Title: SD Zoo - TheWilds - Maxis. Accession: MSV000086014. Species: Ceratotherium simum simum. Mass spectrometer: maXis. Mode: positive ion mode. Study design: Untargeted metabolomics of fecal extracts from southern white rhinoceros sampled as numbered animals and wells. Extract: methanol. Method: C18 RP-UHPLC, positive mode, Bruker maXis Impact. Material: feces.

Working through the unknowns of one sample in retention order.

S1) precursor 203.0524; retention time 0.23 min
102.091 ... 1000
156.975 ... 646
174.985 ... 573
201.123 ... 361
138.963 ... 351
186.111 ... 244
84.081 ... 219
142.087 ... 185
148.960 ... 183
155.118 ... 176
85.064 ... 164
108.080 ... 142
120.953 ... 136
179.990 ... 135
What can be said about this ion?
Reads as inorganic or metal-containing ion. A better scan would help confirm this.

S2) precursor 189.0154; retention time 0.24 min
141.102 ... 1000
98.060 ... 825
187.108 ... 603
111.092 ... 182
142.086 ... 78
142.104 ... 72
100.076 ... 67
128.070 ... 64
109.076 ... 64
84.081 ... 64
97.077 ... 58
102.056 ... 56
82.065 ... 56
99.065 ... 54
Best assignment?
Formula: undetermined. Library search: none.

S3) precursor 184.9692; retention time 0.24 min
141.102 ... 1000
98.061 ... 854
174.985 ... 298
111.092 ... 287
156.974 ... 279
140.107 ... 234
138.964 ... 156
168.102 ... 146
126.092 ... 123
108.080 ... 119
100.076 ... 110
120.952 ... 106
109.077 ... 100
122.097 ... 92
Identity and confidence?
Reads as inorganic or metal-containing ion. A better scan would help confirm this.

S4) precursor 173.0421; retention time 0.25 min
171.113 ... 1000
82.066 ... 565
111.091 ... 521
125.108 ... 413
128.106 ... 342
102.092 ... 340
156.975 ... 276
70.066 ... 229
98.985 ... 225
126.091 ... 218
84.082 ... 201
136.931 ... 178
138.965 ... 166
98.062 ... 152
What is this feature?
Formula: undetermined. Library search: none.

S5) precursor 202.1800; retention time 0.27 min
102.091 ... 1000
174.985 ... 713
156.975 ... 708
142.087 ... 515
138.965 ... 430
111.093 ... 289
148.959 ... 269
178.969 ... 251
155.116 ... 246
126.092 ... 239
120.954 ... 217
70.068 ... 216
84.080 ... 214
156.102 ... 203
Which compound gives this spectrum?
Likely formula C11H23NO2 ([M+H]+, ion C11H24NO2+). Much of the strong signal is not assigned to this ion.

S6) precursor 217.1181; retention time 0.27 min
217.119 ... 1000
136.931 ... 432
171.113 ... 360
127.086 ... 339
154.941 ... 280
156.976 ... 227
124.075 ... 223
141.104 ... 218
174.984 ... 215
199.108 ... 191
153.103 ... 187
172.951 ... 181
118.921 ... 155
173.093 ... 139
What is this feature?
Likely formula C9H16N2O4 ([M+H]+, ion C9H17N2O4+).

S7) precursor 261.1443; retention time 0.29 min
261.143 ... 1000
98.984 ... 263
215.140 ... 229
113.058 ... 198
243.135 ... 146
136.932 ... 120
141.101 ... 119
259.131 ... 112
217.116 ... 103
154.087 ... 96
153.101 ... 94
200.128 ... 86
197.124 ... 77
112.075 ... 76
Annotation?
Best ion formula, uncertain: C11H21N2O5+.

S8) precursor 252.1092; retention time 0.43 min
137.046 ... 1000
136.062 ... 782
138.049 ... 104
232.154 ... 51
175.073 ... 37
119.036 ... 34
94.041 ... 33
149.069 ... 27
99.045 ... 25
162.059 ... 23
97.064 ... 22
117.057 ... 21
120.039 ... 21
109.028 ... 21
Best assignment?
Tentatively Deoxyadenosine, Nc1ncnc2c1ncn2C1CC(O)C(CO)O1 (C10H13N5O3, [M+H]+).
Candidates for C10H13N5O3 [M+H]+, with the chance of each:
- Deoxyadenosine, Nc1ncnc2c1ncn2C1CC(O)C(CO)O1 0.57
- 5'-deoxyadenosine, CC1OC(n2cnc3c(N)ncnc32)C(O)C1O 0.04
- cordycepin, Nc1ncnc2c1ncn2C1OC(CO)CC1O 0.04
- something else 0.35
Fragment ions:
- 137.046: C5H5N4O+
- 136.062: C5H6N5+

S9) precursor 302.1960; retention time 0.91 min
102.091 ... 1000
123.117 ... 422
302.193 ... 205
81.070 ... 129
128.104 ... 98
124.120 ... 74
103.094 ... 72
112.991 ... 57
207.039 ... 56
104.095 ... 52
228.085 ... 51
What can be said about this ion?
Tentatively CC1(C)CC(OC(=O)CCC(=O)O)CC(C)(C)N1CCO (C15H27NO5, [M+H]+).
Candidates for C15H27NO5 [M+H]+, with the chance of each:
- CC1(C)CC(OC(=O)CCC(=O)O)CC(C)(C)N1CCO 0.65
- CC1(C)CC(O)CC(C)(C)N1CCOC(=O)CCC(=O)O 0.05
- CCON1C(C)(C)CC(OC(=O)CCC(=O)O)CC1(C)C 0.04
- CC(O)N1C(C)(C)CC(OC(=O)CCC(=O)O)CC1(C)C 0.03
- something else 0.23
Fragment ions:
- 302.193: precursor
- 123.117: C9H15+
- 102.091: C5H12NO+
- 81.070: C6H9+

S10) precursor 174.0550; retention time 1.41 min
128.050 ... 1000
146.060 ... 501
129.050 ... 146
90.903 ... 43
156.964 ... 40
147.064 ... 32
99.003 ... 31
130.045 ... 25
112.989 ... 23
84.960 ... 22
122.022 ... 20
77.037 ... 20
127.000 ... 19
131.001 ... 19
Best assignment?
Tentatively 2-quinolinecarboxylic acid, O=C(O)c1ccc2ccccc2n1 (C10H7NO2, [M+H]+). A better scan would help confirm this.
Candidates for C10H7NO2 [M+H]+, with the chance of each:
- 2-quinolinecarboxylic acid, O=C(O)c1ccc2ccccc2n1 0.60
- something else 0.40
Fragment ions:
- 146.060: C9H8NO+
- 128.050: C9H6N+

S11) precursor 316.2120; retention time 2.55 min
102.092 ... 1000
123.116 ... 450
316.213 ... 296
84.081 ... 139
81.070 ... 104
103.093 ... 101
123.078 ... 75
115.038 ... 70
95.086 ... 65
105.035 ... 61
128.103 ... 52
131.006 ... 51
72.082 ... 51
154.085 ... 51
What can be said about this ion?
Likely formula C16H29NO5 ([M+H]+, ion C16H30NO5+). A better scan would help confirm this.
Candidates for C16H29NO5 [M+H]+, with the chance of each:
- COC(=O)CCC(=O)OCCN1C(C)(C)CC(O)CC1(C)C 0.17
- COC(=O)CCC(=O)OC1CC(C)(C)N(CCO)C(C)(C)C1 (in silico) 0.04
- something else 0.79
Fragment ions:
- 316.213: precursor
- 123.116: C9H15+
- 115.038: C5H7O3+
- 102.092: C5H12NO+
- 95.086: C7H11+
- 84.081: C5H10N+
- 81.070: C6H9+

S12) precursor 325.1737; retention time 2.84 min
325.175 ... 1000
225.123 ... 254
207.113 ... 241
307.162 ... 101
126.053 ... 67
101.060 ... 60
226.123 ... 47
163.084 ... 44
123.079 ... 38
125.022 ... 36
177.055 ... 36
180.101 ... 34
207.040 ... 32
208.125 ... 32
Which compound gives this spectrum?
Losses from the precursor: H2O to 307.162. Low-mass fragments fit 101.060 C5H9O2+. Ranked ion formulas (unconfirmed): C14H26N2NaO5+, score 0.10. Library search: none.

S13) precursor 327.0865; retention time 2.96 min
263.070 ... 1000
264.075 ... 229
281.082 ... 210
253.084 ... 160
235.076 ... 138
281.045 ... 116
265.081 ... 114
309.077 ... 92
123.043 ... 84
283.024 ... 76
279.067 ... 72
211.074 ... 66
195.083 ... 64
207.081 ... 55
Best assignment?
Likely formula C18H14O6 ([M+H]+, ion C18H15O6+).
Fragment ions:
- 309.077: C18H13O5+
- 281.082: C17H13O4+
- 281.045: C16H9O5+
- 263.070: C17H11O3+
- 235.076: C16H11O2+
- 211.074: C14H11O2+

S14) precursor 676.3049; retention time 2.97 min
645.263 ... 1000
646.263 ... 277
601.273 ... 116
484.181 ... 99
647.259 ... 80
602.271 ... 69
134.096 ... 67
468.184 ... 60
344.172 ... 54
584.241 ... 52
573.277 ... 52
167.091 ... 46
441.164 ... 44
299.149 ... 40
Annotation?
Losses from the precursor: CH5N to 645.263, C2H5NO2 to 601.273. Low-mass fragments fit 134.096 C9H12N+. Formula: undetermined. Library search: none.

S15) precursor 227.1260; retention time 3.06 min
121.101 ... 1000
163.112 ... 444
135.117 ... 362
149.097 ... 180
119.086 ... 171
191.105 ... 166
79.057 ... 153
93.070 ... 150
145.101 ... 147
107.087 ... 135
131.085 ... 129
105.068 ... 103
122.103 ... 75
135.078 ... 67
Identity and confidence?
Losses from the precursor: 2 H2O to 191.105. Low-mass fragments fit 135.117 C10H15+, 121.101 C9H13+, 93.070 C7H9+. Formula: undetermined. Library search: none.

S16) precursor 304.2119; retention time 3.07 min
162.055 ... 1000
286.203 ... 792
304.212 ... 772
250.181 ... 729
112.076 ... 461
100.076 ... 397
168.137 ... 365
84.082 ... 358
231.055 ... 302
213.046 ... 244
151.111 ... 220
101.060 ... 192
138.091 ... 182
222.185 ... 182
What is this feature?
Likely formula C15H29NO5 ([M+H]+, ion C15H30NO5+).

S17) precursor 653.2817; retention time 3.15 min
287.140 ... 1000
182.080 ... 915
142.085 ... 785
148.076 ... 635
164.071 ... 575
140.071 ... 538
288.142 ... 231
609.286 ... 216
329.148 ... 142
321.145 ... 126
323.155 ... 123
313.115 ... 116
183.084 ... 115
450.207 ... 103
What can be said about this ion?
Best ion formula, uncertain: C33H41N4O10+.
Fragment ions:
- 329.148: C18H21N2O4+
- 321.145: C16H21N2O5+
- 313.115: C12H17N4O6+
- 287.140: C16H19N2O3+
- 182.080: C9H12NO3+
- 164.071: C9H10NO2+
- 148.076: C9H10NO+
- 140.071: C7H10NO2+

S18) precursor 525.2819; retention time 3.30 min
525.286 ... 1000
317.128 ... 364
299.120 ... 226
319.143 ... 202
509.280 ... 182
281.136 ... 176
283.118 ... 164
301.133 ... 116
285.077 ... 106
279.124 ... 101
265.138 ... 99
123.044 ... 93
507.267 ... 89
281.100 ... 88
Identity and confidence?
Formula: undetermined. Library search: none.

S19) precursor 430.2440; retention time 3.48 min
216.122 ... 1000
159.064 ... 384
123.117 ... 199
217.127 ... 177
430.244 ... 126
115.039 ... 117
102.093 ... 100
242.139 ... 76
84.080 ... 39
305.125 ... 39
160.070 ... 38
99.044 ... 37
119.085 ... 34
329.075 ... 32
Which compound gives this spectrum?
Likely COC(=O)CCC(=O)OCCN1C(C)(C)CC(OC(=O)CCC(=O)OC)CC1(C)C (C21H35NO8, [M+H]+). Class: Carboxylic acids and derivatives.
Candidates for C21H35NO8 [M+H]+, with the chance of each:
- COC(=O)CCC(=O)OCCN1C(C)(C)CC(OC(=O)CCC(=O)OC)CC1(C)C 0.77
- something else 0.23
Fragment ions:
- 430.244: precursor
- 242.139: C12H20NO4+
- 216.122: C10H18NO4+
- 159.064: C7H11O4+ (*CCOC(=O)CCC(=O)OC)
- 123.117: C9H15+
- 115.039: C5H7O3+ (*C(=O)CCC(=O)OC)

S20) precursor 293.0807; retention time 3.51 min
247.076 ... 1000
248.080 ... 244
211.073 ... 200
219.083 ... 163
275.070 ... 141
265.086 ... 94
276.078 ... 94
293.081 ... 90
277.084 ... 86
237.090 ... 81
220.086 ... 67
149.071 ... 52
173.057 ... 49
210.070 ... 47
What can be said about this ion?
Likely formula C18H12O4 ([M+H]+, ion C18H13O4+). A better scan would help confirm this.
Candidates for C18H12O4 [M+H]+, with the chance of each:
- Polyporic acid, O=C1C(O)=C(c2ccccc2)C(=O)C(O)=C1c1ccccc1 0.09
- Tanshinol A, Cc1coc2c1C(=O)C(=O)c1c-2ccc2c(CO)cccc12 0.06
- O=C1C(O)=CC2=COC(=O)C3C=CC(c4ccccc4)=C1C23 0.05
- 2,3-bis(4-hydroxyphenyl)cyclohexa-2,5-diene-1,4-dione, O=C1C=CC(=O)C(c2ccc(O)cc2)=C1c1ccc(O)cc1 0.03
- something else 0.77
Fragment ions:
- 293.081: precursor
- 275.070: C18H11O3+
- 265.086: C17H13O3+
- 247.076: C17H11O2+
- 237.090: C16H13O2+

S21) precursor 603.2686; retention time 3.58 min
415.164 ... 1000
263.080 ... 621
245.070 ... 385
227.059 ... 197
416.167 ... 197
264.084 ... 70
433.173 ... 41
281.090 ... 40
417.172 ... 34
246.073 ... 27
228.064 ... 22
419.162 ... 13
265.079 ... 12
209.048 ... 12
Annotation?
Ranked ion formulas (unconfirmed): C32H40N2NaO8+, score 0.11. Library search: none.

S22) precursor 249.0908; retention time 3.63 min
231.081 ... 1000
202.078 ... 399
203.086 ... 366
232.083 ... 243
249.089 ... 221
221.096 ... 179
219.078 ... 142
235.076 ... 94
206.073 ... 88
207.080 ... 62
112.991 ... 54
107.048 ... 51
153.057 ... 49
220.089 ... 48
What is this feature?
Likely formula C17H12O2 ([M+H]+, ion C17H13O2+).
Candidates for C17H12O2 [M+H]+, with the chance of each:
- 3,3'-spirobi[indene]-4,4'-diol, Oc1cccc2c1C1(C=C2)C=Cc2cccc(O)c21 0.08
- 10,12-dihydrobenzo[b]xanthen-9-one, O=C1C=Cc2cc3c(cc2C1)Cc1ccccc1O3 0.06
- something else 0.86
Fragment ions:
- 249.089: precursor
- 231.081: C17H11O+
- 221.096: C16H13O+
- 207.080: C15H11O+
- 203.086: C16H11+
- 202.078: C16H10+•

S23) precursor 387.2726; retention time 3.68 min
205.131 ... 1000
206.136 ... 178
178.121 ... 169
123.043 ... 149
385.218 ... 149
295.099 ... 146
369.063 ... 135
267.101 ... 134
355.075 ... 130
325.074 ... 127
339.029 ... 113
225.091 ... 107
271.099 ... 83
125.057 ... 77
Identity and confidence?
The ion is C20H36N4NaO2+. A better scan would help confirm this.
Fragment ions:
- 205.131: C10H18N2NaO+
- 178.121: C9H17NNaO+
- 125.057: C5H10NaO2+

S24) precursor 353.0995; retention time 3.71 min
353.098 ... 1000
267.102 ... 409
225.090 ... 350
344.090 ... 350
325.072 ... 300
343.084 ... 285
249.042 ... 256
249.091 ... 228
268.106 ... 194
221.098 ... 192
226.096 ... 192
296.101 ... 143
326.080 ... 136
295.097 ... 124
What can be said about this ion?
Best ion formula, uncertain: C18H18NaO6+. A better scan would help confirm this.

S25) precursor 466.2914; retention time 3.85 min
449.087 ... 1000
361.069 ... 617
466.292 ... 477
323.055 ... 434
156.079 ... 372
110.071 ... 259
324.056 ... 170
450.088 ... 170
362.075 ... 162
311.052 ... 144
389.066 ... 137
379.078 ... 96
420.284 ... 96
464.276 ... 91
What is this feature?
Best ion formula, uncertain: C24H40N3O6+. A better scan would help confirm this. Much of the strong signal is not assigned to this ion.

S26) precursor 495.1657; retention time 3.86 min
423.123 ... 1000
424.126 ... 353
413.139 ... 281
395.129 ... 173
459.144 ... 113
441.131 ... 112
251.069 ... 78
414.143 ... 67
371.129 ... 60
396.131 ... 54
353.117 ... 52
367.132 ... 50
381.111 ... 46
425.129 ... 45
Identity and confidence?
Best ion formula, uncertain: C27H27O9+.
Fragment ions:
- 459.144: C27H23O7+
- 441.131: C27H21O6+
- 423.123: C27H19O5+
- 413.139: C26H21O5+
- 395.129: C26H19O4+
- 381.111: C25H17O4+
- 371.129: C24H19O4+
- 367.132: C25H19O3+
- 353.117: C24H17O3+
- 251.069: C16H11O3+

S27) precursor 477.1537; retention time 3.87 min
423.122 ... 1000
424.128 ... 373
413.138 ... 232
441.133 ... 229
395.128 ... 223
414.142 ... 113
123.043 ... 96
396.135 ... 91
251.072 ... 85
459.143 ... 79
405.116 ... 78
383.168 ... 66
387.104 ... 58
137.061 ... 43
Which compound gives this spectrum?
Likely formula C27H24O8 ([M+H]+, ion C27H25O8+).
Fragment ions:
- 459.143: C27H23O7+
- 441.133: C27H21O6+
- 423.122: C27H19O5+
- 413.138: C26H21O5+
- 395.128: C26H19O4+

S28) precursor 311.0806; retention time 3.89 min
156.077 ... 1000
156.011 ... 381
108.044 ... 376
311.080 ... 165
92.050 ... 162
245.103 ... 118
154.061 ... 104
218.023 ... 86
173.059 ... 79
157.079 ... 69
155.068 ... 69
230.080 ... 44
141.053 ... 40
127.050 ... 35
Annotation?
Likely Sulfadimethoxine, COc1cc(NS(=O)(=O)c2ccc(N)cc2)nc(OC)n1 (C12H14N4O4S, [M+H]+).
Candidates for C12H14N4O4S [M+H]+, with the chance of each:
- Sulfadimethoxine, COc1cc(NS(=O)(=O)c2ccc(N)cc2)nc(OC)n1 0.79
- sulphamoprine, COc1cc(OC)nc(NS(=O)(=O)c2ccc(N)cc2)n1 0.09
- Sulfadoxine, COc1ncnc(NS(=O)(=O)c2ccc(N)cc2)c1OC 0.05
- something else 0.07
Fragment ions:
- 311.080: precursor
- 245.103: C12H13N4O2+
- 218.023: C6H8N3O4S+ (*S(=O)(=O)Nc1cc(OC)nc(OC)n1)
- 156.077: C6H10N3O2+ (*Nc1cc(OC)nc(OC)n1)
- 156.011: C6H6NO2S+ (*S(=O)(=O)c1ccc(N)cc1)
- 154.061: C6H8N3O2+ (*Nc1cc(OC)nc(OC)n1)
- 108.044: C6H6NO+
- 92.050: C6H6N+ (*c1ccc(N)cc1)

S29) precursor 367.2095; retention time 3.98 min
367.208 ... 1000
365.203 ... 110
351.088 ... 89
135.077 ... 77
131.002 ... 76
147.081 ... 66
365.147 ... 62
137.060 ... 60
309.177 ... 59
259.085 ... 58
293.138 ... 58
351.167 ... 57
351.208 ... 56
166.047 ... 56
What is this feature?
Best ion formula, uncertain: C18H32NaO6+. A better scan would help confirm this.
